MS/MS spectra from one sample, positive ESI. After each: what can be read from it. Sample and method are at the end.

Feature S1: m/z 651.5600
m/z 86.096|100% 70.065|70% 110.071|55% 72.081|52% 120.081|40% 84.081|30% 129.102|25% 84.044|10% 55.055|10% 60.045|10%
By mass alone: 129.102 C6H13N2O+, 120.081 C8H10N+, 110.071 C5H8N3+, 86.096 C5H12N+, 84.081 C5H10N+, 84.044 C4H6NO+, 72.081 C4H10N+, 70.065 C4H8N+. Often a marker: 120.081 (phenylalanine immonium), 110.071 (histidine immonium), 86.096 (leucine or isoleucine immonium); isomers are possible. Retention time: 270 s.

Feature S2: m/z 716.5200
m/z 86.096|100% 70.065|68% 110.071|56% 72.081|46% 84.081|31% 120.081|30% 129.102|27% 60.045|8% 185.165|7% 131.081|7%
Tentative formulas, best first: C41H70N3O7+ (score 0.36, explains 100%). By mass alone: 129.102 C6H13N2O+, 120.081 C8H10N+, 110.071 C5H8N3+, 86.096 C5H12N+, 84.081 C5H10N+, 72.081 C4H10N+, 70.065 C4H8N+, 60.045 C2H6NO+. Often a marker: 120.081 (phenylalanine immonium), 110.071 (histidine immonium), 86.096 (leucine or isoleucine immonium); isomers are possible. Retention time: 268 s.

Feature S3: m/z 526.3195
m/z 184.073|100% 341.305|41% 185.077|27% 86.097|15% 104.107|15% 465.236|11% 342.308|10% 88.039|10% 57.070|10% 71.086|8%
By mass alone: 104.107 C5H14NO+, 88.039 C3H6NO2+, 86.097 C5H12N+, 71.086 C5H11+, 57.070 C4H9+. Retention time: 408 s.

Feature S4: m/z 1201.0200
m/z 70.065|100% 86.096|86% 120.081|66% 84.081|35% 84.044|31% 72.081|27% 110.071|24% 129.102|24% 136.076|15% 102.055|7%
By mass alone: 129.102 C6H13N2O+, 120.081 C8H10N+, 110.071 C5H8N3+, 86.096 C5H12N+, 84.081 C5H10N+, 84.044 C4H6NO+, 72.081 C4H10N+, 70.065 C4H8N+. Often a marker: 120.081 (phenylalanine immonium), 110.071 (histidine immonium), 86.096 (leucine or isoleucine immonium); isomers are possible. Retention time: 277 s.

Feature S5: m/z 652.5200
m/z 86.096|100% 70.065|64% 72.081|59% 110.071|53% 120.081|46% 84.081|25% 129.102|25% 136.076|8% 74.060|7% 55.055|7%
By mass alone: 136.076 C8H10NO+, 129.102 C6H13N2O+, 120.081 C8H10N+, 110.071 C5H8N3+, 86.096 C5H12N+, 84.081 C5H10N+, 72.081 C4H10N+, 70.065 C4H8N+. Often a marker: 120.081 (phenylalanine immonium), 110.071 (histidine immonium), 86.096 (leucine or isoleucine immonium); isomers are possible. Retention time: 300 s.

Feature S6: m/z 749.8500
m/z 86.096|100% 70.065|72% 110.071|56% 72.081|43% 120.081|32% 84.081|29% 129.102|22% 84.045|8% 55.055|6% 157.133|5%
By mass alone: 129.102 C6H13N2O+, 120.081 C8H10N+, 110.071 C5H8N3+, 86.096 C5H12N+, 84.081 C5H10N+, 84.045 C4H6NO+, 72.081 C4H10N+, 70.065 C4H8N+. Often a marker: 120.081 (phenylalanine immonium), 110.071 (histidine immonium), 86.096 (leucine or isoleucine immonium); isomers are possible. Retention time: 298 s.

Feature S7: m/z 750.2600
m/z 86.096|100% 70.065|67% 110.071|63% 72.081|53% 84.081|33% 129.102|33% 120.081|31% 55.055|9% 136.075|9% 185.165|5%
Tentative formulas, best first: C36H40N5O13+ (score 0.08, explains 95%). By mass alone: 129.102 C6H13N2O+, 120.081 C8H10N+, 110.071 C5H8N3+, 86.096 C5H12N+, 84.081 C5H10N+, 72.081 C4H10N+, 70.065 C4H8N+, 55.055 C4H7+. Often a marker: 120.081 (phenylalanine immonium), 110.071 (histidine immonium), 86.096 (leucine or isoleucine immonium); isomers are possible. Retention time: 288 s.

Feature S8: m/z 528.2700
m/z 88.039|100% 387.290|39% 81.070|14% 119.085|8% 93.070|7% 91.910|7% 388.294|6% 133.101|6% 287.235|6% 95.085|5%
By mass alone: 133.101 C10H13+, 119.085 C9H11+, 95.085 C7H11+, 93.070 C7H9+, 88.039 C3H6NO2+, 81.070 C6H9+. Retention time: 364 s.

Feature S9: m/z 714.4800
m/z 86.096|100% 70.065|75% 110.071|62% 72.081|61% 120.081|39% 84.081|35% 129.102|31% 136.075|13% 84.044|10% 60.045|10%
By mass alone: 136.075 C8H10NO+, 129.102 C6H13N2O+, 120.081 C8H10N+, 110.071 C5H8N3+, 86.096 C5H12N+, 84.081 C5H10N+, 72.081 C4H10N+, 70.065 C4H8N+. Often a marker: 120.081 (phenylalanine immonium), 110.071 (histidine immonium), 86.096 (leucine or isoleucine immonium); isomers are possible. Retention time: 289 s.

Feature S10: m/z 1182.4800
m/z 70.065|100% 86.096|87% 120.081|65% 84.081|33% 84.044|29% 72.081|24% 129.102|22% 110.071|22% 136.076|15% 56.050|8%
By mass alone: 129.102 C6H13N2O+, 120.081 C8H10N+, 110.071 C5H8N3+, 86.096 C5H12N+, 84.081 C5H10N+, 84.044 C4H6NO+, 72.081 C4H10N+, 70.065 C4H8N+. Often a marker: 120.081 (phenylalanine immonium), 110.071 (histidine immonium), 86.096 (leucine or isoleucine immonium); isomers are possible. Retention time: 274 s.

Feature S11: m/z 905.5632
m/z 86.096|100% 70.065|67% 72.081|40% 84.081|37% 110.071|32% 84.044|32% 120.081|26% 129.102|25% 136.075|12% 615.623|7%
By mass alone: 129.102 C6H13N2O+, 120.081 C8H10N+, 110.071 C5H8N3+, 86.096 C5H12N+, 84.081 C5H10N+, 84.044 C4H6NO+, 72.081 C4H10N+, 70.065 C4H8N+. Often a marker: 120.081 (phenylalanine immonium), 110.071 (histidine immonium), 86.096 (leucine or isoleucine immonium); isomers are possible. Retention time: 299 s.

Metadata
Organism: Mus musculus
Acquired on: Q Exactive
Preparation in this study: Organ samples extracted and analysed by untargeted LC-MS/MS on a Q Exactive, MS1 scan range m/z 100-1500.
This injection: material: blood; sex: female
Title: ABX 3D Mouse Plates 22-28
MassIVE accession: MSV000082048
